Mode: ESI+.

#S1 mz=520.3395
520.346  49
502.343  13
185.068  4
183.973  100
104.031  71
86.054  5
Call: Best ion formula, uncertain: C26H51NO7P+. This scan alone may not settle the call. Some main peaks are unassigned, so the spectrum may be mixed. Eluted at 14.7 min.

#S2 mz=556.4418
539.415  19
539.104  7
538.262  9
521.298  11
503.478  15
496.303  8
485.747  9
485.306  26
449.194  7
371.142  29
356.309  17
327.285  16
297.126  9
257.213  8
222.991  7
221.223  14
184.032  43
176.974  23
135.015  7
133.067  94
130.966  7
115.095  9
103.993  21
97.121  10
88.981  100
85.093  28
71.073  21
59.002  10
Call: Best ion formula, uncertain: C28H62NO9+. This scan alone may not settle the call. Some main peaks are unassigned, so the spectrum may be mixed. Eluted at 14.7 min.

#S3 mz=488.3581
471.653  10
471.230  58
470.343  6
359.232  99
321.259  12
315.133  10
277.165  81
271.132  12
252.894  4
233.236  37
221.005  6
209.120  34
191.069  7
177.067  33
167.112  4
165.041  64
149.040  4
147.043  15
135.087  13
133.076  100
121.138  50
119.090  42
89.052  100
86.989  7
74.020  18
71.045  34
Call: Composition C26H50NO7+; not identified further. This scan alone may not settle the call. Some main peaks are unassigned, so the spectrum may be mixed. Eluted at 14.7 min.

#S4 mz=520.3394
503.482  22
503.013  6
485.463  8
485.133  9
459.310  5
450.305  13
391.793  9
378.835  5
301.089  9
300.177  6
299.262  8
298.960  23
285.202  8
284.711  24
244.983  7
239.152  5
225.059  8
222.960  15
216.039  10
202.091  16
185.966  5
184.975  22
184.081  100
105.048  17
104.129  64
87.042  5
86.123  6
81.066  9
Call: Best ion formula, uncertain: C26H51NO7P+. Some main peaks are unassigned, so the spectrum may be mixed. Eluted at 14.7 min.

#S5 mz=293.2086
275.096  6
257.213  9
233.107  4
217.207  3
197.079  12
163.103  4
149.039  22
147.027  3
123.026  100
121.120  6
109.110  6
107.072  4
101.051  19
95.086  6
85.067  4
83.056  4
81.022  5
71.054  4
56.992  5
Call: Best ion formula, uncertain: C16H30NaO3+. May be an in-source fragment. Some main peaks are unassigned, so the spectrum may be mixed. Eluted at 14.7 min.

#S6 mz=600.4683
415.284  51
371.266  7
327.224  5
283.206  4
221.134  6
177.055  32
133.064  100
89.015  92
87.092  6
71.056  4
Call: Composition C30H66NO10+; not identified further. This scan alone may not settle the call. Eluted at 14.7 min.

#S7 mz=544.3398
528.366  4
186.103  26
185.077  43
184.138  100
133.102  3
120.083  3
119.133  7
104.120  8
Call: Composition C28H51NO7P+; not identified further. This scan alone may not settle the call. Eluted at 14.7 min.

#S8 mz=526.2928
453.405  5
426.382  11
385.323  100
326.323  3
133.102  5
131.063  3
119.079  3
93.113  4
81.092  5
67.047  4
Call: Composition C27H45NO7P+; not identified further. This scan alone may not settle the call. Some main peaks are unassigned, so the spectrum may be mixed. Eluted at 14.7 min.

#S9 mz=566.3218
507.248  100 [C25H41NaO7P+ (C3H9N lost)]
383.212  28
361.345  12 [C25H45O+]
183.994  5
146.959  41
104.073  10
87.984  5
86.077  15
Call: Likely the lipid LPC 20:4 (C28H50NO7P, [M+Na]+). This scan alone may not settle the call. Confidence 0.82. Eluted at 14.7 min.

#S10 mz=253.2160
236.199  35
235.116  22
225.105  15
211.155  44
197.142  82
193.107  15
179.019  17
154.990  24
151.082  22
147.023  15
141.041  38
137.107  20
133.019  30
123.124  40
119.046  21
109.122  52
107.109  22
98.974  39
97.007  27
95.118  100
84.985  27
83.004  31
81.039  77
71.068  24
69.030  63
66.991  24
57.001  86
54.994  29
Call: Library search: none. No confident formula. Eluted at 14.7 min.

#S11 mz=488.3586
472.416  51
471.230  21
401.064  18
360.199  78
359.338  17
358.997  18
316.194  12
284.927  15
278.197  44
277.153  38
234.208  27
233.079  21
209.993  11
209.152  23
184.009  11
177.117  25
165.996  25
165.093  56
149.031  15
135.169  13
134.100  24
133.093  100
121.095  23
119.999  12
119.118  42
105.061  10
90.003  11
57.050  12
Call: Composition C26H50NO7+; not identified further. This scan alone may not settle the call. Some main peaks are unassigned, so the spectrum may be mixed. Eluted at 14.7 min.

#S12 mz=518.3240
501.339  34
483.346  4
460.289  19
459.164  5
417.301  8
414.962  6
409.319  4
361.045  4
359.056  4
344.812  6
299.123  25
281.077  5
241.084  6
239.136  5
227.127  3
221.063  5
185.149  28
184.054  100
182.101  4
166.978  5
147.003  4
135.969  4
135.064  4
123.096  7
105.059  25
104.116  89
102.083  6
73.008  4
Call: Best ion formula, uncertain: C26H49NO7P+. This scan alone may not settle the call. Some main peaks are unassigned, so the spectrum may be mixed. Eluted at 14.7 min.

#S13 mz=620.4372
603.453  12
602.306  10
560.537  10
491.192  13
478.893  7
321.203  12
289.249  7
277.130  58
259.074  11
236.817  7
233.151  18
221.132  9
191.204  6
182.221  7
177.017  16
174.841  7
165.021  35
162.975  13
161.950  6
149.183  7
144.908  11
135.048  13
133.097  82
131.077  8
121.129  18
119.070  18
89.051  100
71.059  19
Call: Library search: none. No confident formula. Eluted at 14.7 min.

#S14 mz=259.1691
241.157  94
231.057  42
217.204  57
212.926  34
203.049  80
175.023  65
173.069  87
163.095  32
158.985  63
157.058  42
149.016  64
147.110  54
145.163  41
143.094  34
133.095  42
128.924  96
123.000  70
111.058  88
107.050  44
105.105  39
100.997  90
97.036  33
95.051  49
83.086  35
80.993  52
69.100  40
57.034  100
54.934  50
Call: Best ion formula, uncertain: C17H23O2+. Eluted at 14.7 min.

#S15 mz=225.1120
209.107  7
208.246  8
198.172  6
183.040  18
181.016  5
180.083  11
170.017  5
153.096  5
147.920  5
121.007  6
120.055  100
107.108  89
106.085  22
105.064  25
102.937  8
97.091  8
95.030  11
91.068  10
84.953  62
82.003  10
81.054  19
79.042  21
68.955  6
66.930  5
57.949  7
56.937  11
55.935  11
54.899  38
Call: Composition C12H17O4+; not identified further. This scan alone may not settle the call. Some main peaks are unassigned, so the spectrum may be mixed. Eluted at 14.7 min.

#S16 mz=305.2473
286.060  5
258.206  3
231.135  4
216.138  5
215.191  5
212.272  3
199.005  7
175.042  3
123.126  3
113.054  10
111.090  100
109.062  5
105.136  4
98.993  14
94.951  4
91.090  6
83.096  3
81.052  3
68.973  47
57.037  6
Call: Best ion formula, uncertain: C20H33O2+. This scan alone may not settle the call. Some main peaks are unassigned, so the spectrum may be mixed. Eluted at 14.7 min.

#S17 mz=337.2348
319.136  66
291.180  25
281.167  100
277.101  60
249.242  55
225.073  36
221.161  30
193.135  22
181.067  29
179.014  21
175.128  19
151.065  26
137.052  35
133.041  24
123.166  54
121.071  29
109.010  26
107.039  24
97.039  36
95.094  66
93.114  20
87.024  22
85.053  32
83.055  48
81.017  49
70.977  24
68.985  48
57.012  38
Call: Best ion formula, uncertain: C18H34NaO4+. Eluted at 14.7 min.

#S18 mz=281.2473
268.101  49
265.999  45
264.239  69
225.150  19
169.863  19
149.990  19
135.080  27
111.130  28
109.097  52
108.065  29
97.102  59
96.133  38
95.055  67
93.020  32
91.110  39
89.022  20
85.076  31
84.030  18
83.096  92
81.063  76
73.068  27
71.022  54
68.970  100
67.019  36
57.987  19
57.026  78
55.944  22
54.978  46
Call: Best ion formula, uncertain: C18H33O2+. Some main peaks are unassigned, so the spectrum may be mixed. Eluted at 14.7 min.

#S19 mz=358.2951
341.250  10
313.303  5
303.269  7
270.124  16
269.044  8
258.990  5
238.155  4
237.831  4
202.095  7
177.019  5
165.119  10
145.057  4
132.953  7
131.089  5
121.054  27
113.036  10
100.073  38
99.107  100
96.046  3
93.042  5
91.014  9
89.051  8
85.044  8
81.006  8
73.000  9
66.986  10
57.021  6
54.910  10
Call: Best ion formula, uncertain: C20H40NO4+. Some main peaks are unassigned, so the spectrum may be mixed. Eluted at 14.7 min.

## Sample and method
Source: Homo sapiens
Acquired on: Orbitrap Eclipse
Preparation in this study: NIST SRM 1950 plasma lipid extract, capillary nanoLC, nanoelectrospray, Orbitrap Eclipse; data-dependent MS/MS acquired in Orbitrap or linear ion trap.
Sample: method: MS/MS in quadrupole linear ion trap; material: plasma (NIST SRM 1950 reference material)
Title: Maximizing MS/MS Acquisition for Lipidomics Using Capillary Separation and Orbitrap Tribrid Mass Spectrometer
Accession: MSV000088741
